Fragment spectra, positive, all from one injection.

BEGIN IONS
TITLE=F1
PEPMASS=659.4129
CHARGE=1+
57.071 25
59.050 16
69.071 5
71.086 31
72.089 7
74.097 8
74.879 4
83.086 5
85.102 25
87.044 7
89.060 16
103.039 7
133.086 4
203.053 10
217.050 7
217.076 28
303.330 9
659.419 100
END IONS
Fragments with one fitting formula: 133.086 C6H13O3+, 103.039 C4H7O3+, 89.060 C4H9O2+, 87.044 C4H7O2+, 85.102 C6H13+, 83.086 C6H11+, 74.097 C4H12N+, 71.086 C5H11+. Commonly read as 89.060 (polyethylene glycol unit), though other structures fit. Elutes at 10.2 min.

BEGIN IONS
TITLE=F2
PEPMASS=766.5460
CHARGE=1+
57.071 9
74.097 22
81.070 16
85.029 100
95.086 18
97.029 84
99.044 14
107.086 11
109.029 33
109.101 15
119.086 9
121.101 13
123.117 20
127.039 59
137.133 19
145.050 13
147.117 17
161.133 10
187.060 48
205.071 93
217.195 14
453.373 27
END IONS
Fragments with one fitting formula: 161.133 C12H17+, 145.050 C6H9O4+, 137.133 C10H17+, 127.039 C6H7O3+, 123.117 C9H15+, 121.101 C9H13+, 119.086 C9H11+, 109.101 C8H13+, 109.029 C6H5O2+, 107.086 C8H11+, 99.044 C5H7O2+, 97.029 C5H5O2+, 85.029 C4H5O2+, 81.070 C6H9+. Elutes at 10.8 min.

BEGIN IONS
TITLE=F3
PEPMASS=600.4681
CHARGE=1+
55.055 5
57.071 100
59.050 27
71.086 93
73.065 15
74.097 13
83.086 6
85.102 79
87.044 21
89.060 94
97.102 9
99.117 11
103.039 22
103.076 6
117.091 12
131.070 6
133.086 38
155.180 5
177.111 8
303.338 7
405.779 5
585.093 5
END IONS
[M+NH4]+ of C30H62O10; a weak lead is CCCCCCCCCCOCC(C)OCC(C)OCCOCCOCCOCCOCCOCCOCCO or something close to it. Likely class: Organooxygen compounds. Estimated probability 0.64. Elutes at 10.1 min.
Possible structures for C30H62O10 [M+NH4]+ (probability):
- CCCCCCCCCCOCC(C)OCC(C)OCCOCCOCCOCCOCCOCCOCCO (0.64)
- Polidocanol, CCCCCCCCCCCCOCCOCCOCCOCCOCCOCCOCCOCCOCCO (0.07)
- something else (0.29)
Annotated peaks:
- 55.055 C4H7+
- 57.071 C4H9+
- 59.050 C3H7O+
- 71.086 C5H11+
- 73.065 C4H9O+
- 83.086 C6H11+
- 85.102 C6H13+
- 87.044 C4H7O2+
- 89.060 C4H9O2+
- 97.102 C7H13+
- 99.117 C7H15+
- 103.039 C4H7O3+
- 103.076 C5H11O2+
- 117.091 C6H13O2+
- 131.070 C6H11O3+
- 133.086 C6H13O3+
- 155.180 C11H23+

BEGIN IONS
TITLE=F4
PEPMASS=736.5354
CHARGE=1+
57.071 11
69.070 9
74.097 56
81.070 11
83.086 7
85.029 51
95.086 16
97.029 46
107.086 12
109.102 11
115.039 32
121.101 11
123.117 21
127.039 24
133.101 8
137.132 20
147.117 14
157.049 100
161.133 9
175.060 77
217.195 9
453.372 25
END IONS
Fragments with one fitting formula: 161.133 C12H17+, 157.049 C7H9O4+, 147.117 C11H15+, 137.132 C10H17+, 133.101 C10H13+, 127.039 C6H7O3+, 123.117 C9H15+, 121.101 C9H13+, 115.039 C5H7O3+, 109.102 C8H13+, 107.086 C8H11+, 97.029 C5H5O2+, 95.086 C7H11+, 85.029 C4H5O2+, 83.086 C6H11+, 81.070 C6H9+, 74.097 C4H12N+. Elutes at 10.8 min.

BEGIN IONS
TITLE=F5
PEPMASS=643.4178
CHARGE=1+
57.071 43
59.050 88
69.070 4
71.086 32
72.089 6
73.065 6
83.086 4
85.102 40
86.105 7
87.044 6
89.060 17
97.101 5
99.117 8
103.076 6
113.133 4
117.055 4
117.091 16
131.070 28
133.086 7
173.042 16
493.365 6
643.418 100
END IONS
Fragments with one fitting formula: 133.086 C6H13O3+, 131.070 C6H11O3+, 117.091 C6H13O2+, 103.076 C5H11O2+, 99.117 C7H15+, 97.101 C7H13+, 89.060 C4H9O2+, 87.044 C4H7O2+, 85.102 C6H13+, 71.086 C5H11+. Commonly read as 89.060 (polyethylene glycol unit), though other structures fit. Elutes at 10.7 min.

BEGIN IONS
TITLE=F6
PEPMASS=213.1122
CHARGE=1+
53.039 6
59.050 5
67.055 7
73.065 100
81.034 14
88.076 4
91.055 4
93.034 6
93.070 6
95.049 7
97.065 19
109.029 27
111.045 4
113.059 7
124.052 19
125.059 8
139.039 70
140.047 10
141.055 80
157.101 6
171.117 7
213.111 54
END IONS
Fragments with one fitting formula: 141.055 C7H9O3+, 139.039 C7H7O3+, 125.059 C7H9O2+, 109.029 C6H5O2+, 97.065 C6H9O+, 95.049 C6H7O+, 93.070 C7H9+, 93.034 C6H5O+, 67.055 C5H7+. Elutes at 9.5 min.

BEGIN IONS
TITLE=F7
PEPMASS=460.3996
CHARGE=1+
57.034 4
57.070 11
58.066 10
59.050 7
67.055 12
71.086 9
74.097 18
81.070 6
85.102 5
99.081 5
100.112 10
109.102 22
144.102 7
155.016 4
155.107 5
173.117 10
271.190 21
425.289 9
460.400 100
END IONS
Fragments with one fitting formula: 155.107 C9H15O2+, 144.102 C7H14NO2+, 109.102 C8H13+, 100.112 C6H14N+, 85.102 C6H13+, 81.070 C6H9+, 74.097 C4H12N+, 71.086 C5H11+, 67.055 C5H7+, 59.050 C3H7O+. Elutes at 9.6 min.

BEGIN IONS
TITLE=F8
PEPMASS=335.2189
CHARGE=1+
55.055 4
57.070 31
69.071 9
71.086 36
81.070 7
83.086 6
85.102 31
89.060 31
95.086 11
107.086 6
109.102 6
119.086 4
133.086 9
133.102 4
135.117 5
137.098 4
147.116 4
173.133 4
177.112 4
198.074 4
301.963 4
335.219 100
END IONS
Tentative composition C18H32NaO4+. Estimated probability 0.50. Elutes at 9.7 min.
Annotated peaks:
- 55.055 C4H7+
- 57.070 C4H9+
- 69.071 C5H9+
- 71.086 C5H11+
- 81.070 C6H9+
- 83.086 C6H11+
- 85.102 C6H13+
- 95.086 C7H11+
- 107.086 C8H11+
- 109.102 C8H13+
- 119.086 C9H11+
- 135.117 C10H15+
- 173.133 C13H17+
- 335.219 precursor

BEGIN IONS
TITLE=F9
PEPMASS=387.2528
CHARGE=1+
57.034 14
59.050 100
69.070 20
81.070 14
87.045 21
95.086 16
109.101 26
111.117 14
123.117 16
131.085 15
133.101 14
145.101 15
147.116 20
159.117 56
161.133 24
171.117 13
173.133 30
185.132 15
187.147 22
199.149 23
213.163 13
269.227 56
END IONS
Tentative composition C24H35O4+. Estimated probability 0.79. Elutes at 9.7 min.
Annotated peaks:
- 57.034 C3H5O+
- 59.050 C3H7O+
- 69.070 C5H9+
- 81.070 C6H9+
- 87.045 C4H7O2+
- 95.086 C7H11+
- 109.101 C8H13+
- 111.117 C8H15+
- 123.117 C9H15+
- 131.085 C10H11+
- 133.101 C10H13+
- 145.101 C11H13+
- 147.116 C11H15+
- 159.117 C12H15+
- 161.133 C12H17+
- 171.117 C13H15+
- 173.133 C13H17+
- 185.132 C14H17+
- 199.149 C15H19+
- 269.227 C20H29+

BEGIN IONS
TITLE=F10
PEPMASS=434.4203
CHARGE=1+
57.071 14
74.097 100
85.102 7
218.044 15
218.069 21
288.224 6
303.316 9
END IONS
Fragments with one fitting formula: 85.102 C6H13+, 74.097 C4H12N+. Elutes at 11.1 min.

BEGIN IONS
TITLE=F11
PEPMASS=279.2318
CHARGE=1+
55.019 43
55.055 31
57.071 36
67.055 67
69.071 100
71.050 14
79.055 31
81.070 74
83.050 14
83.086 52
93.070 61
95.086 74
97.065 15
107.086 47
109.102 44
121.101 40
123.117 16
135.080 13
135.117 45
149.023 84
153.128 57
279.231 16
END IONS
Tentatively the lipid FA 18:2;O (C18H32O3, [M+H-H2O]+). Estimated probability 0.53. Elutes at 10.3 min.
Annotated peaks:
- 55.019 C3H3O+
- 55.055 C4H7+
- 57.071 C4H9+
- 67.055 C5H7+
- 69.071 C5H9+
- 71.050 C4H7O+
- 79.055 C6H7+
- 81.070 C6H9+
- 83.050 C5H7O+
- 83.086 C6H11+
- 93.070 C7H9+
- 95.086 C7H11+
- 97.065 C6H9O+
- 107.086 C8H11+
- 109.102 C8H13+
- 121.101 C9H13+
- 123.117 C9H15+
- 135.080 C9H11O+
- 135.117 C10H15+
- 153.128 C10H17O+
- 279.231 precursor

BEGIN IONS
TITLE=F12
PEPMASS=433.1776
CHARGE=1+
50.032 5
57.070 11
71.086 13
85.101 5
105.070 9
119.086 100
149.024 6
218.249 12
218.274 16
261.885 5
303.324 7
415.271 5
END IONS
Fragments with one fitting formula: 119.086 C9H11+, 105.070 C8H9+, 71.086 C5H11+, 57.070 C4H9+. Ranked ion formulas (unconfirmed): C23H30O6P+ (54% of fragment height). Elutes at 10.1 min.

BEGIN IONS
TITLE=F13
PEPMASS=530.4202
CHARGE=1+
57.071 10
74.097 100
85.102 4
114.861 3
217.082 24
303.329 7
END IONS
Tentative composition C33H56NO4+. Estimated probability 0.83. Elutes at 10.9 min.
Annotated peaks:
- 57.071 C4H9+
- 74.097 C4H12N+

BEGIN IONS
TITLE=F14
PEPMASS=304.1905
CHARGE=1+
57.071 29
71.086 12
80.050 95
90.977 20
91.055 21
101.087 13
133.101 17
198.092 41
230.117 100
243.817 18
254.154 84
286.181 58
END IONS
Tentative composition C18H26NO3+. This spectrum alone may not be enough to confirm it. Estimated probability 0.65. Elutes at 10.0 min.
Annotated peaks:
- 57.071 C4H9+
- 71.086 C5H11+
- 80.050 C5H6N+
- 91.055 C7H7+
- 133.101 C10H13+
- 254.154 C17H20NO+
- 286.181 C18H24NO2+

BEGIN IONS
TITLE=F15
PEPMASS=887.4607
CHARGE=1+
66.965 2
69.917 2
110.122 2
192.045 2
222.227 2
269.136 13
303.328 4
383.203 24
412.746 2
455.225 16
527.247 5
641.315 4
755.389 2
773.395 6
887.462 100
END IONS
The ion is C42H72NaO18+. Likely class: Peptidomimetics. Estimated probability 0.98. Elutes at 10.6 min.
Annotated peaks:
- 269.136 C12H22NaO5+
- 455.225 C21H36NaO9+
- 527.247 C24H40NaO11+
- 641.315 C30H50NaO13+
- 887.462 precursor

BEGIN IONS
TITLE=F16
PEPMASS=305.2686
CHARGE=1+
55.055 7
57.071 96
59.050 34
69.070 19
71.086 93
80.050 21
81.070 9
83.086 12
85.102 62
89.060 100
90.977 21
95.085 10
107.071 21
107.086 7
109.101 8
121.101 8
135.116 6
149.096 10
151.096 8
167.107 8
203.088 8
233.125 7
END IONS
[M+H]+ of C17H36O4; a weak lead is 2-[2-(2-undecoxyethoxy)ethoxy]ethanol, CCCCCCCCCCCOCCOCCOCCO or something close to it. Likely class: Organooxygen compounds. Estimated probability 0.61. Elutes at 10.2 min.
Possible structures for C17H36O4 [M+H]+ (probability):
- 2-[2-(2-undecoxyethoxy)ethoxy]ethanol, CCCCCCCCCCCOCCOCCOCCO (0.61)
- something else (0.39)
Annotated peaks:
- 55.055 C4H7+
- 57.071 C4H9+
- 59.050 C3H7O+
- 69.070 C5H9+
- 71.086 C5H11+
- 81.070 C6H9+
- 83.086 C6H11+
- 85.102 C6H13+
- 95.085 C7H11+
- 107.071 C4H11O3+
- 107.086 C8H11+
- 109.101 C8H13+
- 121.101 C9H13+
- 135.116 C10H15+
- 151.096 C6H15O4+

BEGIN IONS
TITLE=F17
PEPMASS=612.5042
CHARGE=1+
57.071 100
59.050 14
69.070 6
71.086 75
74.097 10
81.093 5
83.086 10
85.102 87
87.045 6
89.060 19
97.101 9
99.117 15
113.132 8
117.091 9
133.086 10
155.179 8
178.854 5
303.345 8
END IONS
[M+NH4]+ of C32H66O9; a weak lead is CCCCCCCCCCCCOCC(C)OCC(C)OCC(C)OCC(C)OCCOCCOCCOCCO or something close to it. Likely class: Organooxygen compounds. Estimated probability 0.56. Elutes at 10.9 min.
Possible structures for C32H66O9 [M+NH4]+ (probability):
- CCCCCCCCCCCCOCC(C)OCC(C)OCC(C)OCC(C)OCCOCCOCCOCCO (0.56)
- something else (0.44)
Annotated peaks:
- 57.071 C4H9+
- 59.050 C3H7O+
- 69.070 C5H9+
- 71.086 C5H11+
- 83.086 C6H11+
- 85.102 C6H13+
- 87.045 C4H7O2+
- 97.101 C7H13+
- 99.117 C7H15+
- 113.132 C8H17+
- 117.091 C6H13O2+
- 155.179 C11H23+

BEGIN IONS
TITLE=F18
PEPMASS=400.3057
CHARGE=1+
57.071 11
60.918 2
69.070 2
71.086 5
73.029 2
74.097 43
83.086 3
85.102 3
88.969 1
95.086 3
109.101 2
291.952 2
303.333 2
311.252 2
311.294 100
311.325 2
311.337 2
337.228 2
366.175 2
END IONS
Tentative composition C22H42NO5+. Estimated probability 0.83. Elutes at 9.9 min.
Possible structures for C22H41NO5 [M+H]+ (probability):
- 2-[carboxymethyl(octadecanoyl)amino]acetic acid, CCCCCCCCCCCCCCCCCC(=O)N(CC(=O)O)CC(=O)O (0.24)
- something else (0.76)
Annotated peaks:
- 57.071 C4H9+
- 71.086 C5H11+
- 74.097 C4H12N+
- 311.294 C20H39O2+

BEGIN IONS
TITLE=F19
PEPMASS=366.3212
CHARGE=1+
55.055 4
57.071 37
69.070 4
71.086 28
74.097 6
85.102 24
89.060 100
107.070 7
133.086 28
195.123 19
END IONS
[M+NH4]+ of C19H40O5; a weak lead is 2-[2-[2-(2-undecoxyethoxy)ethoxy]ethoxy]ethanol, CCCCCCCCCCCOCCOCCOCCOCCO or something close to it. Likely class: Organooxygen compounds. Estimated probability 0.68. Elutes at 10.3 min.
Possible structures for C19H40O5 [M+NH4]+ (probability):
- 2-[2-[2-(2-undecoxyethoxy)ethoxy]ethoxy]ethanol, CCCCCCCCCCCOCCOCCOCCOCCO (0.68)
- something else (0.32)
Annotated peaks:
- 55.055 C4H7+
- 57.071 C4H9+
- 71.086 C5H11+
- 85.102 C6H13+
- 107.070 C4H11O3+
- 195.123 C8H19O5+

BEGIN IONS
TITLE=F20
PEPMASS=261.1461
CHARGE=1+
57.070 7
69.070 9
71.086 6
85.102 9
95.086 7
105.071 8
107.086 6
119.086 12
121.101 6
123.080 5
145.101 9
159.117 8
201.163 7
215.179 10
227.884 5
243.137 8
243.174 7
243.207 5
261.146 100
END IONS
Tentative composition C14H22NaO3+. This ion alone may not settle the call. Estimated probability 0.90. Elutes at 9.6 min.
Annotated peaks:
- 57.070 C4H9+
- 69.070 C5H9+
- 71.086 C5H11+
- 85.102 C6H13+
- 95.086 C7H11+
- 105.071 C8H9+
- 107.086 C8H11+
- 119.086 C9H11+
- 121.101 C9H13+
- 123.080 C8H11O+
- 145.101 C11H13+
- 159.117 C12H15+
- 261.146 precursor

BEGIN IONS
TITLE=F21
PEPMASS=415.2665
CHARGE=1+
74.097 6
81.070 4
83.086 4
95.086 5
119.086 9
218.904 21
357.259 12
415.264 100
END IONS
Fragments with one fitting formula: 119.086 C9H11+, 95.086 C7H11+, 83.086 C6H11+, 81.070 C6H9+, 74.097 C4H12N+. Elutes at 9.9 min.

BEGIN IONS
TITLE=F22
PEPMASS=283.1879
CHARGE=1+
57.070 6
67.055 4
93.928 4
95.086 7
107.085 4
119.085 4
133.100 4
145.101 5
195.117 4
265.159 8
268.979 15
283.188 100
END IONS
The ion is C14H28NaO4+. This ion alone may not settle the call. Elutes at 9.7 min.

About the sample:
Source given for the study: environmental samples
Instrument: Q Exactive HF
Study design: Comparison of three solid phase extraction sorbents (C18, HLB, PPL) for extracting dissolved organic matter from river water for non-targeted LC-MS/MS. Two water types (RH2O and aH2O) were extracted with each sorbent, alongside blanks and a QC mix.
Preparation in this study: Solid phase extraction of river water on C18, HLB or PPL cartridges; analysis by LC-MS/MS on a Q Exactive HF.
Extract: HLB solid phase extraction
Material: river water dissolved organic matter
Dataset: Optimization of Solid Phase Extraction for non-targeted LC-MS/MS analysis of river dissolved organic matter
